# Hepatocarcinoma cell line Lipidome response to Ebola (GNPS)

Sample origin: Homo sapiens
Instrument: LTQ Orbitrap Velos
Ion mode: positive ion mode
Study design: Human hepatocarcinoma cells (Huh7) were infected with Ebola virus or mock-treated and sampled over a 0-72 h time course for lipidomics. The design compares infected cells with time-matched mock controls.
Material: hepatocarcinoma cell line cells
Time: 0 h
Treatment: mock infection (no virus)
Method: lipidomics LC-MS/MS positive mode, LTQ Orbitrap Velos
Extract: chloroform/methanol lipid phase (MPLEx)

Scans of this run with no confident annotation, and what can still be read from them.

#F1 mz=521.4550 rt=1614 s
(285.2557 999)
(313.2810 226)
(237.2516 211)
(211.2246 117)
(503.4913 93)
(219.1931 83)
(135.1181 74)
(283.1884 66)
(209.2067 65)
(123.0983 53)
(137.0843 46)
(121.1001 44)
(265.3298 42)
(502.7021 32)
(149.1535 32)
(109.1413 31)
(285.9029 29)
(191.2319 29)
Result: Tentative composition C33H61O4+.

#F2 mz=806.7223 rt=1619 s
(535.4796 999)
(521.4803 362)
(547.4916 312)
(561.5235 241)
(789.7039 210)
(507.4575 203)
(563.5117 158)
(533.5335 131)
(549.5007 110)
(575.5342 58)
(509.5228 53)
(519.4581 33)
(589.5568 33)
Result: Ion formula C50H96NO6+; adduct and structure open.

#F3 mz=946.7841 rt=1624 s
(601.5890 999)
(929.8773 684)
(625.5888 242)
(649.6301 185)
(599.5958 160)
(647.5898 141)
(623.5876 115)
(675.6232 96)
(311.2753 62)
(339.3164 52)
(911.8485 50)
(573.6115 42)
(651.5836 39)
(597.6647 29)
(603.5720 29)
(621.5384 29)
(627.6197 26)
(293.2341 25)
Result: Ion formula C61H104NO6+; adduct and structure open.

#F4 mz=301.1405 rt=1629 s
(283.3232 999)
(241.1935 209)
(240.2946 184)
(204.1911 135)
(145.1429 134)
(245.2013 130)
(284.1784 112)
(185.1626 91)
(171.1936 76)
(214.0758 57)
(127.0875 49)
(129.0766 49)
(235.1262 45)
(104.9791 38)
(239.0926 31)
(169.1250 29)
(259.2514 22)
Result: Ion formula C16H22NaO4+; adduct and structure open. This ion alone may not settle the call.

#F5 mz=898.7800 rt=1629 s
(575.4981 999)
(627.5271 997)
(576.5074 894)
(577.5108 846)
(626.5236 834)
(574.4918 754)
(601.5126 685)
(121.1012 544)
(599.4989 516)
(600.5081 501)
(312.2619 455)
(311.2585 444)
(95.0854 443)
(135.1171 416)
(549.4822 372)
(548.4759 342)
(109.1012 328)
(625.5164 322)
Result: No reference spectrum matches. Formula: undetermined. By mass alone: 135.1171 C10H15+, 121.1012 C9H13+, 109.1012 C8H13+, 95.0854 C7H11+.

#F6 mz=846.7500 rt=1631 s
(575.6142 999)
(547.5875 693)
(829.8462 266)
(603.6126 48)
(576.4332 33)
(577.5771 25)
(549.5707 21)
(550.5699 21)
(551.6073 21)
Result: Likely formula C53H96O6 ([M+NH4]+, ion C53H100NO6+). Class: Glycerolipids. This scan alone may not settle the call.
Peak formulas, by exact mass: 575.6142: C40H79O+

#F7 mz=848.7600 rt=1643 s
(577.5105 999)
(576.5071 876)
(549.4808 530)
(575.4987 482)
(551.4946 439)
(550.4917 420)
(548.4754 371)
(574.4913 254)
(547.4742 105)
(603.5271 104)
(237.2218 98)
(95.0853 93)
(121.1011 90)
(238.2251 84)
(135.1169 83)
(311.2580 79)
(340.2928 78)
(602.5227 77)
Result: Tentative composition C53H100NO6+. What was isolated is the M+2 isotope of that ion.

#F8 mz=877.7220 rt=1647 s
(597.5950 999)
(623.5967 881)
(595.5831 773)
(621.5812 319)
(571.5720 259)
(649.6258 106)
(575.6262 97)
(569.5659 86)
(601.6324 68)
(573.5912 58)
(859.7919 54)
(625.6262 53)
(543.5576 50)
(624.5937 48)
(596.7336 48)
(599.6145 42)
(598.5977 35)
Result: Likely formula C55H98O6 ([M+Na]+, ion C55H98NaO6+). Class: Glycerolipids. This scan alone may not settle the call.
Peak formulas, by exact mass: 649.6258: C44H82NaO+; 623.5967: C40H79O4+; 599.6145: C42H79O+; 595.5831: C42H75O+; 569.5659: C40H73O+

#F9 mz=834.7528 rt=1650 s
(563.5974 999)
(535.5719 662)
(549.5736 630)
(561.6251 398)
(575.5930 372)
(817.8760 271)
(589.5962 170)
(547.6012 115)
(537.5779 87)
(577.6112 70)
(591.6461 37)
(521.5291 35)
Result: Ion formula C52H100NO6+; adduct and structure open. This scan alone may not settle the call.

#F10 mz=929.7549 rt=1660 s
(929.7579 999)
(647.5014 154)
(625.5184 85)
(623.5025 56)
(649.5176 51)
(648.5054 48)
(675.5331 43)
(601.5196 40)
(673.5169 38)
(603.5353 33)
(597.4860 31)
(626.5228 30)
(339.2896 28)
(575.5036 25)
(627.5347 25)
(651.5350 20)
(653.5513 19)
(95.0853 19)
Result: Tentative composition C59H102NaO6+.
Peak formulas, by exact mass: 929.7579: C59H102NaO6+ precursor; 673.5169: C43H70NaO4+; 653.5513: C43H73O4+; 651.5350: C43H71O4+; 627.5347: C41H71O4+; 603.5353: C39H71O4+; 601.5196: C39H69O4+; 575.5036: C37H67O4+; 339.2896: C21H39O3+; 95.0853: C7H11+

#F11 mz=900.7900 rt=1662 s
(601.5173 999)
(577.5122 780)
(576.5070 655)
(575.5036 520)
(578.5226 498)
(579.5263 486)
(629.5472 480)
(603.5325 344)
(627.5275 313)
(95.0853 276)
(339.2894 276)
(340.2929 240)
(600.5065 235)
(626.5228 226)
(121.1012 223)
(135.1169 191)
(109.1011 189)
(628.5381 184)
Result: Tentative composition C57H104NO6+. What was isolated is the M+2 isotope of that ion.

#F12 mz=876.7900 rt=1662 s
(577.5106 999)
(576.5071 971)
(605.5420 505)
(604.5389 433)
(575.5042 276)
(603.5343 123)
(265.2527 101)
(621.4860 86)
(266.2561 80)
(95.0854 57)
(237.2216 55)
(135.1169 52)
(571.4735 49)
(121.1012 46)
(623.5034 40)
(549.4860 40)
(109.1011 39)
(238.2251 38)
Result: Tentative composition C55H104NO6+. What was isolated is the M+2 isotope of that ion.

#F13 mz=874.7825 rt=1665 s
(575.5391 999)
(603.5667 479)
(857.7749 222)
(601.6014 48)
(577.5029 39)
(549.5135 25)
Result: Tentative composition C55H104NO6+.
Peak formulas, by exact mass: 575.5391: C38H71O3+

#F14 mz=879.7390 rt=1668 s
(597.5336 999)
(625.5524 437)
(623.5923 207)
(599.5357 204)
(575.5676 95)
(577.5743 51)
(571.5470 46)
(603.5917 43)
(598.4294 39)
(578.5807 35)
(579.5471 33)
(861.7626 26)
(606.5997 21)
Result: Ion formula C55H100NaO6+; adduct and structure open. This scan alone may not settle the call.

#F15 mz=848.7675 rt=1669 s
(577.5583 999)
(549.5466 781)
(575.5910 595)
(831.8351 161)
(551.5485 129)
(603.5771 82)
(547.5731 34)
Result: Ion formula C53H102NO6+; adduct and structure open. This scan alone may not settle the call.
